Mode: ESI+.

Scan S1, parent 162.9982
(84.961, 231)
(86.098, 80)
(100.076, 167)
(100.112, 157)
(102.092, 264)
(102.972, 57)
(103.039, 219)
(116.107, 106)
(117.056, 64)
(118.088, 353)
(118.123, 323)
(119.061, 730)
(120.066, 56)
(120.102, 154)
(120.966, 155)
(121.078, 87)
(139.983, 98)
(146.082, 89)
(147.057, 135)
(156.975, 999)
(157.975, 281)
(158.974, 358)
Reads as inorganic or metal-containing ion. This scan alone may not settle the call. (p = 0.76). It comes off at 0.3 min.

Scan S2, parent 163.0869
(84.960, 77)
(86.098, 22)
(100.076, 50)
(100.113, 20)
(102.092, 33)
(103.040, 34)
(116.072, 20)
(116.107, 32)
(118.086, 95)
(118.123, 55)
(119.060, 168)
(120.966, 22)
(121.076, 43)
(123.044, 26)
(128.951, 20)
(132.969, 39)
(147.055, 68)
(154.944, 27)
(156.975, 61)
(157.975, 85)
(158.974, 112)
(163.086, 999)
Ion formula probably C9H11N2O+. It comes off at 0.3 min.

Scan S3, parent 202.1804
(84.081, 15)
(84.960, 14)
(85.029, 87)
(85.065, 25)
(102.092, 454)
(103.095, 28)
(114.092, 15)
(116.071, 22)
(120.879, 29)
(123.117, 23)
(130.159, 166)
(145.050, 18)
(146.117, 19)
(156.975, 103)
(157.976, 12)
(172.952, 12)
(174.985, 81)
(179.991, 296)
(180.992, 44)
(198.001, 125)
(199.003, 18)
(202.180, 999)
Tentatively 4-Hydroxy-1-(2-hydroxyethyl)-2,2,6,6-tetramethylpiperidine, CC1(C)CC(O)CC(C)(C)N1CCO or a related isomer (C11H23NO2, [M+H]+). (p = 0.57). It comes off at 0.3 min.
Peaks:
202.180 C11H24NO2+ precursor
146.117 C7H16NO2+ (loss of C4H8)
130.159 C8H20N+ (loss of C3H4O2)
123.117 C9H15+ (loss of C2H9NO2)
116.071 C5H10NO2+ (loss of C6H14)
102.092 C5H12NO+
85.065 C5H9O+
85.029 C4H5O2+
Possible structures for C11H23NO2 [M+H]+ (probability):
4-Hydroxy-1-(2-hydroxyethyl)-2,2,6,6-tetramethylpiperidine, CC1(C)CC(O)CC(C)(C)N1CCO 0.28
other 0.72

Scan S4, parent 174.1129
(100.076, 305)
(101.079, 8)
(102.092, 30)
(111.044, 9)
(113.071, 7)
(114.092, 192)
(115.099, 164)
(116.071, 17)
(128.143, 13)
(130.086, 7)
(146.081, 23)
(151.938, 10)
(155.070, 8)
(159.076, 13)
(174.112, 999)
Likely formula C8H15NO3 ([M+H]+, ion C8H16NO3+). (p = 0.71). It comes off at 0.3 min.
Peaks:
174.112 C8H16NO3+ precursor
146.081 C6H12NO3+ (loss of C2H4)
116.071 C5H10NO2+ (loss of C3H6O)
114.092 C6H12NO+ (loss of C2H4O2)
102.092 C5H12NO+ (loss of C3H4O2)
100.076 C5H10NO+ (loss of C3H6O2)
Possible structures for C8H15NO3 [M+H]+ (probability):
CC(=O)CC(C)NC(C)C(=O)O 0.13
other 0.87

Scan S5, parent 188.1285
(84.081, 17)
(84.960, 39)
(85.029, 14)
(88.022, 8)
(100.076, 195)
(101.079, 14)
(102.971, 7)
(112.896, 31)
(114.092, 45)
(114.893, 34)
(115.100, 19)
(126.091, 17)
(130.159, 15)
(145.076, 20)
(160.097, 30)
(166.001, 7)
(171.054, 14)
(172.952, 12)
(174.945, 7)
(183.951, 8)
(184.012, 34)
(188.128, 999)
Ion formula probably C9H18NO3+. (p = 0.75). It comes off at 0.3 min.
Peaks:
188.128 C9H18NO3+ precursor
160.097 C7H14NO3+ (loss of C2H4)
126.091 C7H12NO+ (loss of C2H6O2)
114.092 C6H12NO+ (loss of C3H6O2)
100.076 C5H10NO+ (loss of C4H8O2)
85.029 C4H5O2+
84.081 C5H10N+

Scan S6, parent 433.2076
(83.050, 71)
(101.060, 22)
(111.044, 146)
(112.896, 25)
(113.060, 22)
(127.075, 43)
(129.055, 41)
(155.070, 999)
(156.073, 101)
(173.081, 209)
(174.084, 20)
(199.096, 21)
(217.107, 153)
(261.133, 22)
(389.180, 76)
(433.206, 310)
Tentatively 1,4,7,14,17,20-hexaoxacyclohexacosane-8,13,21,26-tetrone, O=C1CCCCC(=O)OCCOCCOC(=O)CCCCC(=O)OCCOCCO1 (C20H32O10, [M+H]+). Class: Carboxylic acids and derivatives. (p = 0.67). It comes off at 0.3 min.
Peaks:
433.206 C20H33O10+ precursor
389.180 C18H29O9+ (loss of C2H4O)
217.107 C10H17O5+
173.081 C8H13O4+
129.055 C6H9O3+
127.075 C7H11O2+
111.044 C6H7O2+
83.050 C5H7O+
Possible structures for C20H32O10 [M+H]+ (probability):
1,4,7,14,17,20-hexaoxacyclohexacosane-8,13,21,26-tetrone, O=C1CCCCC(=O)OCCOCCOC(=O)CCCCC(=O)OCCOCCO1 0.67
other 0.33

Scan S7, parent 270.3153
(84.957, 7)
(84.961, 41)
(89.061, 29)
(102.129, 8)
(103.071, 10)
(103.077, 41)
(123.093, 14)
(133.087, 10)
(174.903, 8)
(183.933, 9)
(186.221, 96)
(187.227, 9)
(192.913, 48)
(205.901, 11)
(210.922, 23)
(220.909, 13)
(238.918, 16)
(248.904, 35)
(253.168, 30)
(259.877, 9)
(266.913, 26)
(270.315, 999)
Ion formula probably C18H40N+. This scan alone may not settle the call. It comes off at 0.3 min.

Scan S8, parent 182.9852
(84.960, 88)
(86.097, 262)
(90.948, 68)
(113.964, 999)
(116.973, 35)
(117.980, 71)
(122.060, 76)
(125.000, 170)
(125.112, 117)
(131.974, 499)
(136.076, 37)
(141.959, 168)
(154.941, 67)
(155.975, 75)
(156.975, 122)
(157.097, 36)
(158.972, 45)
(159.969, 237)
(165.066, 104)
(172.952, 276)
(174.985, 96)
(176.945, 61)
Likely iron adduct ion: FeC5H7N2O2+. This scan alone may not settle the call. (p = 0.73). It comes off at 0.3 min.

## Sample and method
Organism or sample type: Homo sapiens
Mass spectrometer: Q Exactive
Preparation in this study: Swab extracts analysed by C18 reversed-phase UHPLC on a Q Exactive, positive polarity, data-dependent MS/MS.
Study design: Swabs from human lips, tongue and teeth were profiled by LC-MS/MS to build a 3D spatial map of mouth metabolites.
Method: C18 RP-UHPLC, Q Exactive, positive mode
Material: mouth swab
Title: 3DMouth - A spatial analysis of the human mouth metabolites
